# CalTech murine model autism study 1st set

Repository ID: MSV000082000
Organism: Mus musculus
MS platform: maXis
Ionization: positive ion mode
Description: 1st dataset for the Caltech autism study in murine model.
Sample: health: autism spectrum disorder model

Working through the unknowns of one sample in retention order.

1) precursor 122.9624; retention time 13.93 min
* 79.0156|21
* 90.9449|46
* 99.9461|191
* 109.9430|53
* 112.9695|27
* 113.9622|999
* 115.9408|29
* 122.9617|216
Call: Likely inorganic or metal-containing ion. Estimated probability 0.80.

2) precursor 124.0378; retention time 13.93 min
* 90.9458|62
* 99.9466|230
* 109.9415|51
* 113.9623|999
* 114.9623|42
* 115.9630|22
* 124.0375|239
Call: Likely inorganic or metal-containing ion. Estimated probability 0.80.

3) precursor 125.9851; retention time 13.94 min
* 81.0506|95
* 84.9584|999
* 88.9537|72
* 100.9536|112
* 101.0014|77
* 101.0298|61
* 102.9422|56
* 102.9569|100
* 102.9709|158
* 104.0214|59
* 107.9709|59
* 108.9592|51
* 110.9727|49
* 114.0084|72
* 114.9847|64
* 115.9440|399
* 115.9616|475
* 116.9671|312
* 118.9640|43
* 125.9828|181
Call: Likely inorganic or metal-containing ion. Estimated probability 0.80.

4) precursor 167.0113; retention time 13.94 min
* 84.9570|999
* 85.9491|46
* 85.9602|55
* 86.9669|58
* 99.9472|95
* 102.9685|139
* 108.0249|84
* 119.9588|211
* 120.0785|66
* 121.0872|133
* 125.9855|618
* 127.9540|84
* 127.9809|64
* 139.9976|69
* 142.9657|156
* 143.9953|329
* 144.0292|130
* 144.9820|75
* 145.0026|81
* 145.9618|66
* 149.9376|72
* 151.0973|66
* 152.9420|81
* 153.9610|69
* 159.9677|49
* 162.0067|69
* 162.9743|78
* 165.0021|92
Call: Likely calcium adduct ion: CaC5H7N2O2+. A better scan would help confirm this. Estimated probability 0.78.

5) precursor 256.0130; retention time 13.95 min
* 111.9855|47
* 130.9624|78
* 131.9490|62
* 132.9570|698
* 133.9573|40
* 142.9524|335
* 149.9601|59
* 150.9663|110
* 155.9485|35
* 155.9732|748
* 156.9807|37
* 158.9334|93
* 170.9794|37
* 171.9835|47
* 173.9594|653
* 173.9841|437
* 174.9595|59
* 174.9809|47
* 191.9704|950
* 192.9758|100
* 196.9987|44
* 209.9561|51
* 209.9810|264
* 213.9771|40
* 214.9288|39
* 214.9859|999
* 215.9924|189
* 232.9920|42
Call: Likely inorganic or metal-containing ion. Estimated probability 0.80.

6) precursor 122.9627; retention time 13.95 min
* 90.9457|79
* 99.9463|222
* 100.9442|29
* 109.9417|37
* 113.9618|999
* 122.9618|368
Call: Likely inorganic or metal-containing ion. Estimated probability 0.80.

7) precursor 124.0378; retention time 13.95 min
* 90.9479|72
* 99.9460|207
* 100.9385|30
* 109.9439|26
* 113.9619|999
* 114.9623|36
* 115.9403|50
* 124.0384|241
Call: Likely inorganic or metal-containing ion. Estimated probability 0.80.

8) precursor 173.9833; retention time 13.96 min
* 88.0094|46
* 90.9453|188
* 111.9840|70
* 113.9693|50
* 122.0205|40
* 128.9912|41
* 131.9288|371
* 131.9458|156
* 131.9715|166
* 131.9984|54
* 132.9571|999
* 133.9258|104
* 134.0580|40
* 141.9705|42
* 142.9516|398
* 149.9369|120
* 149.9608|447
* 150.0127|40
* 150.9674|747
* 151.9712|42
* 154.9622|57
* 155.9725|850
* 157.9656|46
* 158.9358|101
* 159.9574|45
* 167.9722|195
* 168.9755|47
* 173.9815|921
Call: Likely inorganic or metal-containing ion. Estimated probability 0.80.

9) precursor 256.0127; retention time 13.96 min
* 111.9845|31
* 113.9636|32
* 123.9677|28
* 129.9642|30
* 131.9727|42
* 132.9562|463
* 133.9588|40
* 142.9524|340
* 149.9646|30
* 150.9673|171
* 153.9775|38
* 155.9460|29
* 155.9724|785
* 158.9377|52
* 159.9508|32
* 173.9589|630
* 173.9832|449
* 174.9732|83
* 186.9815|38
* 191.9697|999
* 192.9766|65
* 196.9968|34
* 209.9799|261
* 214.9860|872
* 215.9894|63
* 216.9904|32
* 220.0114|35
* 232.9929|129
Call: Likely inorganic or metal-containing ion. Estimated probability 0.80.

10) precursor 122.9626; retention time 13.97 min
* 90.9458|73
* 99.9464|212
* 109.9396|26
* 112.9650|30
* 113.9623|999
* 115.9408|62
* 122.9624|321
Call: Likely inorganic or metal-containing ion. Estimated probability 0.80.

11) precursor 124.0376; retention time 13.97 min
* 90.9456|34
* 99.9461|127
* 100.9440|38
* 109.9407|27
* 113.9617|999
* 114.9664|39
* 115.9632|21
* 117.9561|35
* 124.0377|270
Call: Likely inorganic or metal-containing ion. Estimated probability 0.80.

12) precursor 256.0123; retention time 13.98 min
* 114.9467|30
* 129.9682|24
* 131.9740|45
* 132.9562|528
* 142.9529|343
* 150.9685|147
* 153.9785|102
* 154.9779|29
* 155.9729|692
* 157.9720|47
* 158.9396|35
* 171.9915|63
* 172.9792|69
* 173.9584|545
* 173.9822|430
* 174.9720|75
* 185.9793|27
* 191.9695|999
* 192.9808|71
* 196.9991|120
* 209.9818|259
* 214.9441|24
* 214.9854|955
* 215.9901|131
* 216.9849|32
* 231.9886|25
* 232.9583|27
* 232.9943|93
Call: Likely inorganic or metal-containing ion. Estimated probability 0.80.

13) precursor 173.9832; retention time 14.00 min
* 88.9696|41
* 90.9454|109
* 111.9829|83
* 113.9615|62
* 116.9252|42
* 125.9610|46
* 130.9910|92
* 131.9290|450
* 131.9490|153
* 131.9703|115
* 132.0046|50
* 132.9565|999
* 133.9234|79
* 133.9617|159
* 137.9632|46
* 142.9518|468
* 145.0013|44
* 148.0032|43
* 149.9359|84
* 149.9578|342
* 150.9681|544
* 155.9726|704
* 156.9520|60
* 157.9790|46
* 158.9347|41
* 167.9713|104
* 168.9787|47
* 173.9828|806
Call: Likely inorganic or metal-containing ion. Estimated probability 0.80.

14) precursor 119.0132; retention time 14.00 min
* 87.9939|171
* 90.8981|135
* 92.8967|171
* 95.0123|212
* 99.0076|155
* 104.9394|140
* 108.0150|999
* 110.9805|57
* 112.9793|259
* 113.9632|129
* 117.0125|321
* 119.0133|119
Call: Mass differences fit HF to 99.0076.

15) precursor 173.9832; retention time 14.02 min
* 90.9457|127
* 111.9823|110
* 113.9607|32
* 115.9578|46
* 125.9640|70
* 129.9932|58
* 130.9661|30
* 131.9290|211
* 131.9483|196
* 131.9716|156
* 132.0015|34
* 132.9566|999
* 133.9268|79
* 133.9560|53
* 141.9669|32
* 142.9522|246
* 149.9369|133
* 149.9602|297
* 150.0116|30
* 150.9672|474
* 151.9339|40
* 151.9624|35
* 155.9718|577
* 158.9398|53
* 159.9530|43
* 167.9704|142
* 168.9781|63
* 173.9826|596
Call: Likely inorganic or metal-containing ion. Estimated probability 0.80.
